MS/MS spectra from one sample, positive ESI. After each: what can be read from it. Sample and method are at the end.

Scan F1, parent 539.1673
m/z 107.0873 intensiteit 3, m/z 117.0947 intensiteit 3, m/z 229.0813 intensiteit 5, m/z 259.1010 intensiteit 4, m/z 281.0796 intensiteit 100 C15H14NaO4+, m/z 282.0817 intensiteit 20, m/z 283.0897 intensiteit 4, m/z 299.0893 intensiteit 11 C15H16NaO5+, m/z 349.0595 intensiteit 5, m/z 536.2145 intensiteit 4
Annotation: Ion formula C30H28NaO8+; adduct and structure open. A better scan would help confirm this. Estimated probability 0.96. Elutes at 5.4 min.

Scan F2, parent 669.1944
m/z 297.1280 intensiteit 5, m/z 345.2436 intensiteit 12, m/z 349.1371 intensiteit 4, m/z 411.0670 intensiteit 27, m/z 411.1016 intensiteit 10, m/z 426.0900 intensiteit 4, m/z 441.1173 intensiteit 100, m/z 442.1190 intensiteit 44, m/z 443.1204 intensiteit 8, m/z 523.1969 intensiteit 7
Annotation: Tentative composition C34H33N6O5S2+. A better scan would help confirm this. Estimated probability 0.61. Elutes at 5.6 min.

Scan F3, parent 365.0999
m/z 167.0728 intensiteit 1, m/z 335.0537 intensiteit 13 C17H12NaO6+ loss of C2H6, m/z 336.0551 intensiteit 3, m/z 337.0541 intensiteit 1, m/z 349.0650 intensiteit 1, m/z 350.0765 intensiteit 7 C18H15NaO6+•, m/z 351.0800 intensiteit 1, m/z 365.1008 intensiteit 100 C19H18NaO6+ (precursor)
Annotation: [M+Na]+ of C19H18O6; a weak lead is 6-Demethoxytangeretin, COc1ccc(-c2cc(=O)c3c(OC)cc(OC)c(OC)c3o2)cc1 or something close to it. Likely class: Flavonoids. Estimated probability 0.62. Elutes at 5.3 min.
Possible structures for C19H18O6 [M+Na]+ (probability): 0.30 Scutellarein tetramethyl ether, COc1ccc(-c2cc(=O)c3c(OC)c(OC)c(OC)cc3o2)cc1 | 0.07 6-Demethoxytangeretin, COc1ccc(-c2cc(=O)c3c(OC)cc(OC)c(OC)c3o2)cc1 | 0.63 not listed

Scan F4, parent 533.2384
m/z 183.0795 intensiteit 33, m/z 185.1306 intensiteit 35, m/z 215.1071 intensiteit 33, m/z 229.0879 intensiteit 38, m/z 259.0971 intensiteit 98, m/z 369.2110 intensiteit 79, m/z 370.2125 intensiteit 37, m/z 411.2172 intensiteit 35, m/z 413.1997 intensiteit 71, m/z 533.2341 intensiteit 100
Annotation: Unknown. Elutes at 5.0 min.

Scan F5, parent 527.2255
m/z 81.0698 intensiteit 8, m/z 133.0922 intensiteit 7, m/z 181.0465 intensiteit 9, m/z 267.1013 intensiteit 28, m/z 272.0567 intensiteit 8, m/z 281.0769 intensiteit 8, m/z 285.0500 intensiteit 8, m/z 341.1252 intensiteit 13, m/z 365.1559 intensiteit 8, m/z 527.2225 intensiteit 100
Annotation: Low-mass fragments fit 81.0698 C6H9+. Elutes at 5.0 min.

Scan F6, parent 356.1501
m/z 240.0687 intensiteit 7, m/z 255.0504 intensiteit 7, m/z 270.0757 intensiteit 64 C15H12NO4+ loss of C5H10O, m/z 271.0821 intensiteit 19, m/z 285.0992 intensiteit 7 C16H15NO4+•, m/z 308.0939 intensiteit 8, m/z 331.0441 intensiteit 9, m/z 338.1394 intensiteit 13 C20H20NO4+ loss of H2O, m/z 349.0555 intensiteit 8, m/z 356.1502 intensiteit 100 C20H22NO5+ (precursor)
Annotation: C20H22NO5+; most likely C20H21NO5 as [M+H]+. No structure assigned. Estimated probability 0.75. Elutes at 5.2 min.
Possible structures for C20H21NO5 [M+H]+ (probability): 0.20 Marshmine, C=C(C)C(O)Cc1c(OC)cc(O)c2c(=O)c3cccc(O)c3n(C)c12 | 0.03 C=C(C)C(O)Cc1c(O)ccc2c(=O)c3ccc(O)c(OC)c3n(C)c12 (in silico) | 0.77 not listed

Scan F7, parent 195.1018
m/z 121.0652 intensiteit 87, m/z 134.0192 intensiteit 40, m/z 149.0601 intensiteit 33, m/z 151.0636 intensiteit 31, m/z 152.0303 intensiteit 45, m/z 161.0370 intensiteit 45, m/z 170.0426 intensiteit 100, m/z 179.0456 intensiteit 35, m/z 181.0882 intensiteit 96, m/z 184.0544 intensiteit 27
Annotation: Tentative composition C11H15O3+. A better scan would help confirm this. Some main peaks are unassigned, so the spectrum may be mixed. Elutes at 5.8 min.

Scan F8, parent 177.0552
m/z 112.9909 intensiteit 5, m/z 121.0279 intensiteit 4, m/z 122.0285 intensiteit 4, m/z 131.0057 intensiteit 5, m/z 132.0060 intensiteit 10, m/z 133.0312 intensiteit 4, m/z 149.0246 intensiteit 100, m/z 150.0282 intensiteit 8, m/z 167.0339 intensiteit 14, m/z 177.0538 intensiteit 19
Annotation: Ion formula C10H9O3+; adduct and structure open. A better scan would help confirm this. Elutes at 5.0 min.

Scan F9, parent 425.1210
m/z 380.0479 intensiteit 1, m/z 395.0745 intensiteit 31 C19H16NaO8+ loss of C2H6, m/z 396.0789 intensiteit 7, m/z 397.0811 intensiteit 1, m/z 410.0983 intensiteit 8 C20H19NaO8+•, m/z 411.1027 intensiteit 3, m/z 425.1217 intensiteit 100 C21H22NaO8+ (precursor)
Annotation: [M+Na]+ of C21H22O8, probably Nobiletin, COc1ccc(-c2cc(=O)c3c(OC)c(OC)c(OC)c(OC)c3o2)cc1OC. Likely class: Flavonoids. Estimated probability 0.72. Elutes at 5.2 min.
Possible structures for C21H22O8 [M+Na]+ (probability): 0.72 Nobiletin, COc1ccc(-c2cc(=O)c3c(OC)c(OC)c(OC)c(OC)c3o2)cc1OC | 0.28 not listed

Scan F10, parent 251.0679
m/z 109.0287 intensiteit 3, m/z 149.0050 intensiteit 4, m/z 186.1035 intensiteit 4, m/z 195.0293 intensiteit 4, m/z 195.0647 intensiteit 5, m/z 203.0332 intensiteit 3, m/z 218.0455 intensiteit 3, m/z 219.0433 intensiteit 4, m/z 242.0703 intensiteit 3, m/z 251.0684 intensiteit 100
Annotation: Ion formula C14H12NaO3+; adduct and structure open. This ion alone may not settle the call. Elutes at 5.1 min.

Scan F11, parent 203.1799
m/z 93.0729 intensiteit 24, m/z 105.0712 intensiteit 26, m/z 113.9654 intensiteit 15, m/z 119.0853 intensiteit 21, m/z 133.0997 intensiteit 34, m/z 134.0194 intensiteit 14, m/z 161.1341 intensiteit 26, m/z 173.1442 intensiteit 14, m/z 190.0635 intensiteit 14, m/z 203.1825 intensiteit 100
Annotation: Low-mass fragments fit 119.0853 C9H11+. Elutes at 5.0 min.

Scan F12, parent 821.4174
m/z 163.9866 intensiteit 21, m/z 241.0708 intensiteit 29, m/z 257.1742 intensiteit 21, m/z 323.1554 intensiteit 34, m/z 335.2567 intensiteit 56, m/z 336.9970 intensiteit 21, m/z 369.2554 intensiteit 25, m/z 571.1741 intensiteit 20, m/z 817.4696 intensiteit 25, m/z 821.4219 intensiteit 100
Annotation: Tentative composition C39H65O18+. A better scan would help confirm this. Elutes at 5.9 min.

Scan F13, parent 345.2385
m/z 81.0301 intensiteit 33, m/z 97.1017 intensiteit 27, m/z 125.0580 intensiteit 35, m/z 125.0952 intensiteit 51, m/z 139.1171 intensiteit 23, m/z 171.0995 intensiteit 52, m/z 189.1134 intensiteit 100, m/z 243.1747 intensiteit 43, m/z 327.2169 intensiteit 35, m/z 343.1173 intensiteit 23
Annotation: Low-mass fragments fit 97.1017 C7H13+. Elutes at 5.8 min.

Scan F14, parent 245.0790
m/z 131.0495 intensiteit 9 C9H7O+, m/z 132.0555 intensiteit 2, m/z 187.0389 intensiteit 3, m/z 189.0548 intensiteit 42 C11H9O3+ loss of CH5NaO, m/z 190.0573 intensiteit 9, m/z 201.0547 intensiteit 3, m/z 210.0720 intensiteit 2, m/z 219.0798 intensiteit 3, m/z 229.0939 intensiteit 4, m/z 245.0800 intensiteit 100 C12H14NaO4+ (precursor)
Annotation: Tentative composition C12H14NaO4+. Estimated probability 0.63. Elutes at 5.0 min.

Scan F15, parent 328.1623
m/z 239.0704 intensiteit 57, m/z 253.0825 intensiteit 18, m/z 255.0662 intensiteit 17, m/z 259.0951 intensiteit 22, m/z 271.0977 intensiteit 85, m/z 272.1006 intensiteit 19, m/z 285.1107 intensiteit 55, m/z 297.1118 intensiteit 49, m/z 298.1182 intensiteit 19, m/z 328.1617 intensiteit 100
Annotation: Likely calcium adduct ion: CaC15H30NO2S+. Estimated probability 0.56. Elutes at 5.5 min.

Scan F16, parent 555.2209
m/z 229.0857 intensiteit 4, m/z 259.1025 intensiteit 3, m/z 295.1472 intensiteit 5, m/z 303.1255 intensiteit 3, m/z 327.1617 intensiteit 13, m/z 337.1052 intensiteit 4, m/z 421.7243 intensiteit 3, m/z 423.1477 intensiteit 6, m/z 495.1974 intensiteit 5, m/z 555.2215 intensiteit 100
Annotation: Tentative composition C28H36NaO10+. A better scan would help confirm this. Elutes at 5.0 min.

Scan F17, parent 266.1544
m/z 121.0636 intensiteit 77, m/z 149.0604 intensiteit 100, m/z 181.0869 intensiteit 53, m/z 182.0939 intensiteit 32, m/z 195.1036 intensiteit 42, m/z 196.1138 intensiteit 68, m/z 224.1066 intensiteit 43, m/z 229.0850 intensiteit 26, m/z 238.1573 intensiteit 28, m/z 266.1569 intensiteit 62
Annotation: Losses from the precursor: C3H6 to 224.1066. Elutes at 5.8 min.

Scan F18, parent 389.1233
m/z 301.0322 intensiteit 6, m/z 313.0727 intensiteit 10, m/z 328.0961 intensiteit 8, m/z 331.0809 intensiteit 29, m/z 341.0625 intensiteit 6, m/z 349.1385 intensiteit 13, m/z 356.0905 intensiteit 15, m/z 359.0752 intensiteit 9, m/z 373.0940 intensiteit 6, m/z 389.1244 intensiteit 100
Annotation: Ion formula C20H21O8+; adduct and structure open. A better scan would help confirm this. Elutes at 5.9 min.

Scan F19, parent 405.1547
m/z 183.0282 intensiteit 13 C8H7O5+, m/z 211.0243 intensiteit 16 C9H7O6+, m/z 226.0465 intensiteit 25 C10H10O6+•, m/z 241.0715 intensiteit 77 C11H13O6+, m/z 369.0995 intensiteit 9, m/z 373.0916 intensiteit 28, m/z 387.1080 intensiteit 9, m/z 388.1095 intensiteit 8, m/z 403.1405 intensiteit 100, m/z 405.1539 intensiteit 61 C21H25O8+ (precursor)
Annotation: C21H25O8+; most likely C21H24O8 as [M+H]+. No structure assigned. Estimated probability 0.93. Elutes at 5.1 min.
Possible structures for C21H24O8 [M+H]+ (probability): 0.44 Citromitin, COc1ccc(C2CC(=O)c3c(OC)c(OC)c(OC)c(OC)c3O2)cc1OC | 0.08 COc1c(C)cc(C2CC(=O)c3c(OC)c(OC)c(OC)c(OC)c3O2)cc1O | 0.48 not listed

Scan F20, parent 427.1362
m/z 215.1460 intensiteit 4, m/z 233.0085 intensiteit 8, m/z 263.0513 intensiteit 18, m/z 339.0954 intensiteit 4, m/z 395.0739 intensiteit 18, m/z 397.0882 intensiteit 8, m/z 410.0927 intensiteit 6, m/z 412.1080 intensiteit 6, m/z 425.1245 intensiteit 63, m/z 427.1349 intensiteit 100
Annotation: Ion formula C21H24NaO8+; adduct and structure open. A better scan would help confirm this. Elutes at 5.1 min.

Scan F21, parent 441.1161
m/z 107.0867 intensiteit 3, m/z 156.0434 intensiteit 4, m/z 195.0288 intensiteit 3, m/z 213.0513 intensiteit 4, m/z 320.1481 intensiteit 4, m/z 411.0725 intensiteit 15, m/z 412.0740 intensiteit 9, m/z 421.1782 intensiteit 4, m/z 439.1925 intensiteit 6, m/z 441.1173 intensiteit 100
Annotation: Tentative composition C21H22NaO9+. Elutes at 5.7 min.

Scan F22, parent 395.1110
m/z 365.0643 intensiteit 26 C18H14NaO7+ loss of C2H6, m/z 366.0659 intensiteit 5, m/z 380.0886 intensiteit 9, m/z 381.0898 intensiteit 2, m/z 395.1113 intensiteit 100 C20H20NaO7+ (precursor)
Annotation: Likely Tangeritin, COc1ccc(-c2cc(=O)c3c(OC)c(OC)c(OC)c(OC)c3o2)cc1 or a close isomer (C20H20O7, [M+Na]+). Likely class: Flavonoids. Estimated probability 0.77. Elutes at 5.7 min.
Possible structures for C20H20O7 [M+Na]+ (probability): 0.40 Tangeritin, COc1ccc(-c2cc(=O)c3c(OC)c(OC)c(OC)c(OC)c3o2)cc1 | 0.05 5,6,7,8-tetramethoxy-2-(2-methoxyphenyl)chromen-4-one, COc1ccccc1-c1cc(=O)c2c(OC)c(OC)c(OC)c(OC)c2o1 | 0.04 Sinensetin, COc1ccc(-c2cc(=O)c3c(OC)c(OC)c(OC)cc3o2)cc1OC | 0.51 not listed

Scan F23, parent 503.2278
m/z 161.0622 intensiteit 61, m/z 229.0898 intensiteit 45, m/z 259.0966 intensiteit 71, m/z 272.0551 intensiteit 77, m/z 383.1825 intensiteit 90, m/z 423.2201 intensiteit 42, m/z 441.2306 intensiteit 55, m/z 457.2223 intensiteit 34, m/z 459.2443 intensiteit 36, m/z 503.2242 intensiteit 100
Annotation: Losses from the precursor: CH2O2 to 457.2223. Elutes at 5.2 min.

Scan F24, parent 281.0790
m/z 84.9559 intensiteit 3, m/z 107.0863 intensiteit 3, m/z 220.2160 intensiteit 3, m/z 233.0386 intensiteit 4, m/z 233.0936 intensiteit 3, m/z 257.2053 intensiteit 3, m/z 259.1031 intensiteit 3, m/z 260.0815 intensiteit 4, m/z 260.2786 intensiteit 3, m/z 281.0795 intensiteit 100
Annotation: Tentative composition C15H14NaO4+. A better scan would help confirm this. Elutes at 5.2 min.

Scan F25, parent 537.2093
m/z 177.0542 intensiteit 8 C10H9O3+, m/z 227.0726 intensiteit 7, m/z 259.0405 intensiteit 5, m/z 259.0973 intensiteit 14 C15H15O4+, m/z 274.0753 intensiteit 5, m/z 281.0802 intensiteit 67 C17H13O4+, m/z 288.0926 intensiteit 5, m/z 299.0900 intensiteit 7 C15H16NaO5+, m/z 365.0955 intensiteit 5, m/z 537.2076 intensiteit 100 C28H34NaO9+ (precursor)
Annotation: Tentative composition C28H34NaO9+. A better scan would help confirm this. Estimated probability 0.81. Elutes at 5.3 min.

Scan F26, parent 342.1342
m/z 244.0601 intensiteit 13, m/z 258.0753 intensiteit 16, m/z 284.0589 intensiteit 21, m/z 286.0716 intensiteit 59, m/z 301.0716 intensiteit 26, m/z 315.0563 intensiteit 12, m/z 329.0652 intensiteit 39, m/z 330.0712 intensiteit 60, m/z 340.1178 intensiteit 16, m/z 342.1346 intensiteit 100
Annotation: Ion formula C19H20NO5+; adduct and structure open. A better scan would help confirm this. Elutes at 5.1 min.

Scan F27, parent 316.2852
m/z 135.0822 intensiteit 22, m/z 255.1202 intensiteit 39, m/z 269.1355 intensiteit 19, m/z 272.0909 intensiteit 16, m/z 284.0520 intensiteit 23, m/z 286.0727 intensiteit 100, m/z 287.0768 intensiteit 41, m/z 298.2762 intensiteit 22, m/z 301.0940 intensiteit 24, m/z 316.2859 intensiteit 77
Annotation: Tentative composition C18H38NO3+. Some main peaks are unassigned, so the spectrum may be mixed. Elutes at 6.0 min.

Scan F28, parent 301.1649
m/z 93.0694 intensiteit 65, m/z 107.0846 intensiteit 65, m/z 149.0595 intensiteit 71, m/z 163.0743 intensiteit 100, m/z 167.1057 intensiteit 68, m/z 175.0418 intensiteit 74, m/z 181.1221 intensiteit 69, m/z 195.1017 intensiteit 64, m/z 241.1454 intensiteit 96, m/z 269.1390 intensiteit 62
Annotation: Tentative composition C15H25O6+. Elutes at 5.9 min.

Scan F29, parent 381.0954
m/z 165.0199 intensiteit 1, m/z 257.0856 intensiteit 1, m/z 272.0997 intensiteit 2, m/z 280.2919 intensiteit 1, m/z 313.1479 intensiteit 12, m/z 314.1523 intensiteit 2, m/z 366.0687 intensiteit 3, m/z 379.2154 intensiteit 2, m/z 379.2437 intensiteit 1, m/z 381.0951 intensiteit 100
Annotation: Tentative composition C19H18NaO7+. A better scan would help confirm this. Elutes at 5.6 min.

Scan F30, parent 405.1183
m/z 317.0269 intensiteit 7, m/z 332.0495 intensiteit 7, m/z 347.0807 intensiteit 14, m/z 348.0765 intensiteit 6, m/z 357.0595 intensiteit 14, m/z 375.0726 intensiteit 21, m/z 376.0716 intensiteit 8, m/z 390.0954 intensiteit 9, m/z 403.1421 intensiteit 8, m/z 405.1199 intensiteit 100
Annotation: Ion formula C20H21O9+; adduct and structure open. A better scan would help confirm this. Elutes at 5.9 min.

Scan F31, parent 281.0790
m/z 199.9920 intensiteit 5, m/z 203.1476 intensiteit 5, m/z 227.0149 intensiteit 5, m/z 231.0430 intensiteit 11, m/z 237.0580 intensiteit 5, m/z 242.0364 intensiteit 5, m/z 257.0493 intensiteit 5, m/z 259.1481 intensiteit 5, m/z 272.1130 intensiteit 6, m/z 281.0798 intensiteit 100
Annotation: Ion formula C15H14NaO4+; adduct and structure open. This ion alone may not settle the call. Elutes at 5.9 min.

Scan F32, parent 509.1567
m/z 95.0868 intensiteit 4, m/z 229.0867 intensiteit 4 C14H13O3+, m/z 251.0683 intensiteit 42 C14H12NaO3+, m/z 252.0757 intensiteit 9, m/z 269.0786 intensiteit 7 C14H14NaO4+, m/z 272.0529 intensiteit 4, m/z 281.0781 intensiteit 100 C15H14NaO4+, m/z 282.0823 intensiteit 20, m/z 299.0903 intensiteit 17 C15H16NaO5+, m/z 315.0981 intensiteit 4
Annotation: Tentative composition C29H26NaO7+. A better scan would help confirm this. Estimated probability 0.70. Elutes at 5.5 min.

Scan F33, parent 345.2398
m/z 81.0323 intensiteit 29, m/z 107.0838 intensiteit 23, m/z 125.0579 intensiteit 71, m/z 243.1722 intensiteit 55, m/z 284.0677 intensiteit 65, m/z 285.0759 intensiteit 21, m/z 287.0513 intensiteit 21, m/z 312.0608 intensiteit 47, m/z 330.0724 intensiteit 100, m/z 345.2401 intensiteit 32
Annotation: Tentative composition C20H34NaO3+. A better scan would help confirm this. Elutes at 5.2 min.

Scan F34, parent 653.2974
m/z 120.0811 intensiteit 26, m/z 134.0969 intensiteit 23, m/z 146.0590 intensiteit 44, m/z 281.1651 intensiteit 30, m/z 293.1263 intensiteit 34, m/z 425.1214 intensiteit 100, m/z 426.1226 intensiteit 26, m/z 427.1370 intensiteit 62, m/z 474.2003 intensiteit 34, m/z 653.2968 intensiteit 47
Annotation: Low-mass fragments fit 134.0969 C9H12N+, 120.0811 C8H10N+. Commonly read as 120.0811 (phenylalanine immonium), though other structures fit. Elutes at 5.1 min.

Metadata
Organism: Citrus sinensis
MS platform: maXis 4G
Study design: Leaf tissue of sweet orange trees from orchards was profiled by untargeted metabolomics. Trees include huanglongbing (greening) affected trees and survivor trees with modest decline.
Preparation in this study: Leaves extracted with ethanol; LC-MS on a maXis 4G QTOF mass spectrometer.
Sample: material: leaf; method: maXis 4G LC-MS; extract: ethanol
Data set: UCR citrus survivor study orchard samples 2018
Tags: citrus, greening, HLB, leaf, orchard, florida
